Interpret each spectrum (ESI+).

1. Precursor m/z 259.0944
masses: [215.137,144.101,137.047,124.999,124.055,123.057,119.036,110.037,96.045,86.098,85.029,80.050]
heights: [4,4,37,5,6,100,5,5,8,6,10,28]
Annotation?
Fragments with one fitting formula: 86.098 C5H12N+, 85.029 C4H5O2+. Formula candidates: C10H15N2O6+ (score 0.31, explains 78%). RT 0.5 min.

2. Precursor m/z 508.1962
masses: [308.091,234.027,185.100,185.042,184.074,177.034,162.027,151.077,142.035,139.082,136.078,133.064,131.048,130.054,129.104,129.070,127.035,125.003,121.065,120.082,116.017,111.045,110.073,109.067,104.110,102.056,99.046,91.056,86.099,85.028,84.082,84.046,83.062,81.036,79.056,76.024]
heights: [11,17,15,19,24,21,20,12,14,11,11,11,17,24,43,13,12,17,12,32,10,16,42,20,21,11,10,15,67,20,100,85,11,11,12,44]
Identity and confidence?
Fragments with one fitting formula: 129.104 C6H13N2O+, 102.056 C4H8NO2+, 84.082 C5H10N+, 84.046 C4H6NO+, 83.062 C4H7N2+, 79.056 C6H7+. RT 2.3 min.

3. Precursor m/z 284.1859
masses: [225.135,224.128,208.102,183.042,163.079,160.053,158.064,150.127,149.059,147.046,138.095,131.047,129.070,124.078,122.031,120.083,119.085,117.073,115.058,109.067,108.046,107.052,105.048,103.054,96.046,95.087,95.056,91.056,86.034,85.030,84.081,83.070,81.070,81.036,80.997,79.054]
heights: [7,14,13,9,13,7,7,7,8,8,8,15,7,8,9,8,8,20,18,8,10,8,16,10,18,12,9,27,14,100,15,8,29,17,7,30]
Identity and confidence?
Tentative composition C15H26NO4+. Confidence 0.80. RT 2.4 min.
Peak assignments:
- 224.128 = C12H18NO3+ (loss of C3H8O)
- 150.127 = C10H16N+ (loss of C5H10O4)
- 149.059 = C9H9O2+ (loss of C6H17NO2)
- 129.070 = C10H9+ (loss of C5H17NO4)
- 119.085 = C9H11+ (loss of C6H15NO4)
- 108.046 = C6H6NO+ (loss of C9H20O3)
- 103.054 = C8H7+ (loss of C7H19NO4)
- 96.046 = C5H6NO+ (loss of C10H20O3)
- 95.087 = C7H11+ (loss of C8H15NO4)
- 85.030 = C4H5O2+ (loss of C11H21NO2)
- 84.081 = C5H10N+
- 81.070 = C6H9+
- 80.997 = C4HO2+
- 79.054 = C6H7+

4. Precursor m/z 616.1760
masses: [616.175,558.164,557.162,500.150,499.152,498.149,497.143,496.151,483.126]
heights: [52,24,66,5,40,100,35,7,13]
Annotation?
Formula candidates: C22H34NO19+ (score 0.08, explains 97%). RT 3.5 min.

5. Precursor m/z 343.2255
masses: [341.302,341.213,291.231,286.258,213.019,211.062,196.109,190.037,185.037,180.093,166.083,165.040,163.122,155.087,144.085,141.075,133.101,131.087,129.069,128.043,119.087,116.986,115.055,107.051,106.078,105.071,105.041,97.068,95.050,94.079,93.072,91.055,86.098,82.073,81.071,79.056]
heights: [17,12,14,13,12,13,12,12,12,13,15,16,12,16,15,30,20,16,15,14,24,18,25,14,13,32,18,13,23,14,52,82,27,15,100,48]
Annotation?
Fragments with one fitting formula: 86.098 C5H12N+, 81.071 C6H9+, 79.056 C6H7+. RT 3.6 min.

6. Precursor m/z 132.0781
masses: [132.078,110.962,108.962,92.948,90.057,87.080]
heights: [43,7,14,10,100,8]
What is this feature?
[M+H]+ of C4H9N3O2; best candidate, uncertain: Creatine, CN(CC(=O)O)C(=N)N. Some main peaks are unassigned, so the spectrum may be mixed. RT 3.9 min.

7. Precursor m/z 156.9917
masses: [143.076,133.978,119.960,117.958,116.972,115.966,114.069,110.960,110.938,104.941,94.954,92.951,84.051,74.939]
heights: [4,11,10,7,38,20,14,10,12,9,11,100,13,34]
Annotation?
Likely inorganic or metal-containing ion. Confidence 0.80. RT 4.4 min.

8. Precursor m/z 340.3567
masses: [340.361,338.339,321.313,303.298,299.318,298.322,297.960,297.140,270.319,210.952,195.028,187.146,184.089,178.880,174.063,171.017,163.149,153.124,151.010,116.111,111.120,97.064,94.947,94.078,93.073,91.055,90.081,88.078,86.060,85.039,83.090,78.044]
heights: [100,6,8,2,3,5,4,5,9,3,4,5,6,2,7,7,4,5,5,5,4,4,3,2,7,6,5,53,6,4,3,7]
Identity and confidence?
Ion formula C22H46NO+; adduct and structure open. A better scan would help confirm this. RT 4.7 min.

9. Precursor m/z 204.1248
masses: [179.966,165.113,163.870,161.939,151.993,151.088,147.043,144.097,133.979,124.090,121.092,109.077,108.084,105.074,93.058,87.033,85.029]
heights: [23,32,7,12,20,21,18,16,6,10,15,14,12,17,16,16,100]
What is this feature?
Ion formula C9H18NO4+; adduct and structure open. A better scan would help confirm this. RT 5.4 min.

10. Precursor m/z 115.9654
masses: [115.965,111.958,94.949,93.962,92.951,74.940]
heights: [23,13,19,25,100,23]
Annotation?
Likely inorganic or metal-containing ion. A better scan would help confirm this. Confidence 0.68. RT 5.5 min.

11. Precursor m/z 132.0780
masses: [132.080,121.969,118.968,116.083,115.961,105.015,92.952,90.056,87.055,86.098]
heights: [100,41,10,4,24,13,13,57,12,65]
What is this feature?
Mass differences fit CH3NO to 87.055. Fragments with one fitting formula: 90.056 C3H8NO2+, 87.055 C3H7N2O+. RT 5.8 min.

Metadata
Organism: Mus musculus
Mass spectrometer: maXis
This injection: material: heart tissue; health: chronic Trypanosoma cruzi infection (Chagas disease)
Data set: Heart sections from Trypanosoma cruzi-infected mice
